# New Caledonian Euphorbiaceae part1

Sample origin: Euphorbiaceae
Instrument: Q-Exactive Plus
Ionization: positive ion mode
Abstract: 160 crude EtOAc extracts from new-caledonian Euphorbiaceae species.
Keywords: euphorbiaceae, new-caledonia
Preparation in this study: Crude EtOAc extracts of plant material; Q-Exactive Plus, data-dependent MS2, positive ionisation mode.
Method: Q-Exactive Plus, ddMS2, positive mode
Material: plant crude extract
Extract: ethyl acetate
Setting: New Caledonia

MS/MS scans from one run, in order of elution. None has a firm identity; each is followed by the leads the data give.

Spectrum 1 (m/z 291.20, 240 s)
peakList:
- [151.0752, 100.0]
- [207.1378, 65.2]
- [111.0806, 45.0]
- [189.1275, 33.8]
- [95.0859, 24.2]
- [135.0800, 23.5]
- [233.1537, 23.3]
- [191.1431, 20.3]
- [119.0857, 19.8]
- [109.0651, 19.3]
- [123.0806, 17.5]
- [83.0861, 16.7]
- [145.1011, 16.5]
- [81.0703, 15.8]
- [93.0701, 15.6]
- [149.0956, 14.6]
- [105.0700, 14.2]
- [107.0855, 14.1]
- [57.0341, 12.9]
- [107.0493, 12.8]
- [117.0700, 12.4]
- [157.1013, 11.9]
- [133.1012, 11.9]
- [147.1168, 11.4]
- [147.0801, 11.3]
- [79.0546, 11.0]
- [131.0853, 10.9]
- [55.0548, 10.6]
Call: Low-mass fragments fit 83.0861 C6H11+, 81.0703 C6H9+, 79.0546 C6H7+, 57.0341 C3H5O+, 55.0548 C4H7+. No confident formula. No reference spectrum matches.

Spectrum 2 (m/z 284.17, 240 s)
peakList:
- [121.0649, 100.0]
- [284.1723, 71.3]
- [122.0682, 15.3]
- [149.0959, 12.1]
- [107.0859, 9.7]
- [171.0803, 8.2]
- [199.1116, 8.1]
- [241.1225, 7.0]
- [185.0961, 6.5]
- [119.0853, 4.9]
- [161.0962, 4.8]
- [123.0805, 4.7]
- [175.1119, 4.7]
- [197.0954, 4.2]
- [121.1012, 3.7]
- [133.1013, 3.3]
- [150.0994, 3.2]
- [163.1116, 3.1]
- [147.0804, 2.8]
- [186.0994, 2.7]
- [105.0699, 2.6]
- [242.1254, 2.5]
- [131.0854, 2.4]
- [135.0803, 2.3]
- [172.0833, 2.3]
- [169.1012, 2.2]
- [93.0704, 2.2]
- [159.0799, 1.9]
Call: Low-mass fragments fit 107.0859 C8H11+. No confident formula. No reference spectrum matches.

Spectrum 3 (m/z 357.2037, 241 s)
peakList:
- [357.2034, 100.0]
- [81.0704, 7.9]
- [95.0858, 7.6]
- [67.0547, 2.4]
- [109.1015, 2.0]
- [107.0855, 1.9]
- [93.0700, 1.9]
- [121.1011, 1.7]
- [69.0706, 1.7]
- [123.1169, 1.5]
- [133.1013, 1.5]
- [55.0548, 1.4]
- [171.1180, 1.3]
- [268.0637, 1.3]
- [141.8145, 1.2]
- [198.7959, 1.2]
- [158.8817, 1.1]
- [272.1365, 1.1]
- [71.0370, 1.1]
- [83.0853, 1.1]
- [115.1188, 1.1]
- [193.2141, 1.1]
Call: Low-mass fragments fit 123.1169 C9H15+, 109.1015 C8H13+, 107.0855 C8H11+, 95.0858 C7H11+, 93.0700 C7H9+, 83.0853 C6H11+, 81.0704 C6H9+, 69.0706 C5H9+, 67.0547 C5H7+, 55.0548 C4H7+. No confident formula. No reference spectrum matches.

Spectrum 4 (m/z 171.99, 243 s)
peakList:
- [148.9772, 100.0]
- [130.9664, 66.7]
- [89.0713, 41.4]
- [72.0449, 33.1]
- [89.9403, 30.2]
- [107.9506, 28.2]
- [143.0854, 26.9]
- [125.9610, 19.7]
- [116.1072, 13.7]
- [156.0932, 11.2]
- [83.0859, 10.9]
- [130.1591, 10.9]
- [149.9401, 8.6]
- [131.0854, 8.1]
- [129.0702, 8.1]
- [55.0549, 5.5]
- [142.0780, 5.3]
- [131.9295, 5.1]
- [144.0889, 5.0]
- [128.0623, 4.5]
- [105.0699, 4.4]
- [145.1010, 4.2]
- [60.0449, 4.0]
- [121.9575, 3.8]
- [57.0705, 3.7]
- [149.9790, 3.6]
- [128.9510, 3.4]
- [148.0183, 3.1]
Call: Likely inorganic or metal-containing ion. Estimated probability 0.80.

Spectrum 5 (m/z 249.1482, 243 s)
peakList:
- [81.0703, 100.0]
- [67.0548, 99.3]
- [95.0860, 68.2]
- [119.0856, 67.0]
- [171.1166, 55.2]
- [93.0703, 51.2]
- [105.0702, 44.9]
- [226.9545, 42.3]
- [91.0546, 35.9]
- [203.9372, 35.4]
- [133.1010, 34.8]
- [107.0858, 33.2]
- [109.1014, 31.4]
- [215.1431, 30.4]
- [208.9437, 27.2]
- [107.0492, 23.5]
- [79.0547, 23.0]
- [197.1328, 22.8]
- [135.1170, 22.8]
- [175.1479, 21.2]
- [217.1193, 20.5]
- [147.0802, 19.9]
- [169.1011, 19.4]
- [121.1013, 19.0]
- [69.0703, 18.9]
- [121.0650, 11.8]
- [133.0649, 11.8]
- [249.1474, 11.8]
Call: Low-mass fragments fit 171.1166 C13H15+, 121.0650 C8H9O+, 119.0856 C9H11+, 109.1014 C8H13+, 107.0858 C8H11+, 107.0492 C7H7O+, 105.0702 C8H9+, 95.0860 C7H11+, 93.0703 C7H9+, 91.0546 C7H7+, 81.0703 C6H9+, 79.0547 C6H7+, 69.0703 C5H9+, 67.0548 C5H7+. No confident formula. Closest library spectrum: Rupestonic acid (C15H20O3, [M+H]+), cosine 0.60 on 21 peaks; too weak to name it.

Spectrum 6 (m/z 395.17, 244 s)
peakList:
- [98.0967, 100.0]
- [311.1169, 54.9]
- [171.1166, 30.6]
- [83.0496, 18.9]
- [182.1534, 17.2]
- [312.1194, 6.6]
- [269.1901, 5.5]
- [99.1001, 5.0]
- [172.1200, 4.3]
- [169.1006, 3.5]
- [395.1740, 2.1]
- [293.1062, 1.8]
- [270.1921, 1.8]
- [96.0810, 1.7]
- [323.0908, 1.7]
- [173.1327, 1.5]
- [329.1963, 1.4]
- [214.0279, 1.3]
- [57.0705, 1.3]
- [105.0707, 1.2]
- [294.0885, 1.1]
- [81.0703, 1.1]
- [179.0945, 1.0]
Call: Low-mass fragments fit 171.1166 C13H15+, 98.0967 C6H12N+, 83.0496 C5H7O+. No confident formula. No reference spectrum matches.

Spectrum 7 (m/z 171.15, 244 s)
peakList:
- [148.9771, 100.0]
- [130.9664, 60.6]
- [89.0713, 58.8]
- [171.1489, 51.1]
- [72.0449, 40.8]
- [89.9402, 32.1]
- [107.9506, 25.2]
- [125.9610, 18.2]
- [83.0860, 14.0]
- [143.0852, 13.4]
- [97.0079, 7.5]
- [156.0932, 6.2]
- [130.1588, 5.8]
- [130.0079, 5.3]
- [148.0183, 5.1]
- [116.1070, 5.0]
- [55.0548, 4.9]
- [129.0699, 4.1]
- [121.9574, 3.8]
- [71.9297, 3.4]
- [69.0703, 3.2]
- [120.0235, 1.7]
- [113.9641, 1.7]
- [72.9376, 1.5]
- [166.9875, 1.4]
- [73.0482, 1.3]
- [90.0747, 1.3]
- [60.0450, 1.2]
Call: Low-mass fragments fit 89.0713 C3H9N2O+, 83.0860 C6H11+, 72.0449 C3H6NO+. No confident formula. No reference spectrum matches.

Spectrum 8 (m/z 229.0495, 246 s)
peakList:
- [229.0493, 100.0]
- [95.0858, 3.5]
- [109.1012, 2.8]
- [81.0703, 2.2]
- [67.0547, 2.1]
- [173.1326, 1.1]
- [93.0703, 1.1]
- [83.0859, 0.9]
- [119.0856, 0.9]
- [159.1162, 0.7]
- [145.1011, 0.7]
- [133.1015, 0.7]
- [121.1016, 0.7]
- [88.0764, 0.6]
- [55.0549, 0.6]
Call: Low-mass fragments fit 93.0703 C7H9+, 88.0764 C4H10NO+, 67.0547 C5H7+, 55.0549 C4H7+. No confident formula. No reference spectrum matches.

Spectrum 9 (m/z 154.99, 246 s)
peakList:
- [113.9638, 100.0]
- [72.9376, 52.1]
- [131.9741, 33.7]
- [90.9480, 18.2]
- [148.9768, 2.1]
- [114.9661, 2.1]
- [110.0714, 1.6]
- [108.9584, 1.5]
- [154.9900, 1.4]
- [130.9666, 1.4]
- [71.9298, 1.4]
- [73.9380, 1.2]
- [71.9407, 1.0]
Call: Likely inorganic or metal-containing ion. Estimated probability 0.80.

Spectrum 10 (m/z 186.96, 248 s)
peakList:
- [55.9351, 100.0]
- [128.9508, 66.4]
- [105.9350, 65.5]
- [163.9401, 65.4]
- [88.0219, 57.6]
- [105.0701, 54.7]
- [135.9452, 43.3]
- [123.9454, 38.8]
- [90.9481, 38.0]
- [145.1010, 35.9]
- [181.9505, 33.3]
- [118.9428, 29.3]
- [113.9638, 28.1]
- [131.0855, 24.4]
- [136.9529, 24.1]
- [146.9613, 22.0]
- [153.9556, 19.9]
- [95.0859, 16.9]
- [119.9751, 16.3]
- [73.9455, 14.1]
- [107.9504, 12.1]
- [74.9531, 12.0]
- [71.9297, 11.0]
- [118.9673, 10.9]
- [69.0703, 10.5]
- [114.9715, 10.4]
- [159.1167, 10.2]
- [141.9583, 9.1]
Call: Likely inorganic or metal-containing ion. Estimated probability 0.80.

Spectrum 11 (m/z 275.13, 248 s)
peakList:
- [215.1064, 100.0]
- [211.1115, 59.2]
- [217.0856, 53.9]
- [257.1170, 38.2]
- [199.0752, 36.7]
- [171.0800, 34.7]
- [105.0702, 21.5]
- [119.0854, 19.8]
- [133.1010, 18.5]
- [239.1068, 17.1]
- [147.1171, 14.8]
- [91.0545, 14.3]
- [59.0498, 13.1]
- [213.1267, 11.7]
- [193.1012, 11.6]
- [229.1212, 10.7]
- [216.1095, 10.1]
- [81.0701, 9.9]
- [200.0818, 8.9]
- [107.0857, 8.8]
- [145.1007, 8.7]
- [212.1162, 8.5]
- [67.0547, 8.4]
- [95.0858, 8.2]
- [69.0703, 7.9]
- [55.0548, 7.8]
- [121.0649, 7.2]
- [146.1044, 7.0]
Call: Likely calcium adduct ion: CaC13H24O2Na+. Estimated probability 0.61.

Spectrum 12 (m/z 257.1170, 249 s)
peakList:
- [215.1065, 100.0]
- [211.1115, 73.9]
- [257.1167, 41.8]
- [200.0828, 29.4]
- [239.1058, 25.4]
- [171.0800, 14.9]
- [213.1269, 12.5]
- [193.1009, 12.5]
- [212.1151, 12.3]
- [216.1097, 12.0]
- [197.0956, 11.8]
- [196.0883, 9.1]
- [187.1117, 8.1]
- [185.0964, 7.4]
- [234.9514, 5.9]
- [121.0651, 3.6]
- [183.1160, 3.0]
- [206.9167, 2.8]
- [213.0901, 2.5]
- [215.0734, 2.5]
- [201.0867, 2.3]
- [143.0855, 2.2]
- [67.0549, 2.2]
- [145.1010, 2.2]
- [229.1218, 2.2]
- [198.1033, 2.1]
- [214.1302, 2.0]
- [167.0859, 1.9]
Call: No confident formula. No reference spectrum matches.

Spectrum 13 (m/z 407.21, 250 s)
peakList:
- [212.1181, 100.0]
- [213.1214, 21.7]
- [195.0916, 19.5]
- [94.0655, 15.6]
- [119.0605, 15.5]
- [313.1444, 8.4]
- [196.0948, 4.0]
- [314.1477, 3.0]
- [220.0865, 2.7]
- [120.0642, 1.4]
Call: Low-mass fragments fit 119.0605 C7H7N2+, 94.0655 C6H8N+. No confident formula. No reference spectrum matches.

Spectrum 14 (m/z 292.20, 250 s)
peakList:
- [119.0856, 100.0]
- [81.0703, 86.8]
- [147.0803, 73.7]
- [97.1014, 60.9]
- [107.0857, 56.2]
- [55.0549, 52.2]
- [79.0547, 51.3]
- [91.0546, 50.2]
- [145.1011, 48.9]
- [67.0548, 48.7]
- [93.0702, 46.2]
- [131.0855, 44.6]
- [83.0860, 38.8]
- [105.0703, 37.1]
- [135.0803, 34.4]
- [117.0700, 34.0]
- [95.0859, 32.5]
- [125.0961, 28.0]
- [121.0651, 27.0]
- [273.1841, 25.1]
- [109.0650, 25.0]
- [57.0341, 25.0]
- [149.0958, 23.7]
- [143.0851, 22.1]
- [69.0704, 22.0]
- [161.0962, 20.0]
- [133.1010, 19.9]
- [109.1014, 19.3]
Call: Tentative composition C18H27O3+. The selected precursor is its M+1 isotope peak. Estimated probability 0.89.

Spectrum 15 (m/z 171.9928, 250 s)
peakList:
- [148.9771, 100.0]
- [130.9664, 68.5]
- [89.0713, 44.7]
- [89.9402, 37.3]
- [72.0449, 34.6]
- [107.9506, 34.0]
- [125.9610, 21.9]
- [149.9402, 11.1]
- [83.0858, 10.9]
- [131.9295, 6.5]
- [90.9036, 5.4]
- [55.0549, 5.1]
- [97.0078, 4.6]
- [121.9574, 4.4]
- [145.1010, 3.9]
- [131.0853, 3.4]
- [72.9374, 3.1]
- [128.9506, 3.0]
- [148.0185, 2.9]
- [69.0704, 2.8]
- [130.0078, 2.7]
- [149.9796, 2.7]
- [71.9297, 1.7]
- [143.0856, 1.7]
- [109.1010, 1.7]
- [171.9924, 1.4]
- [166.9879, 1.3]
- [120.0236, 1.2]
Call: Likely inorganic or metal-containing ion. Estimated probability 0.80.
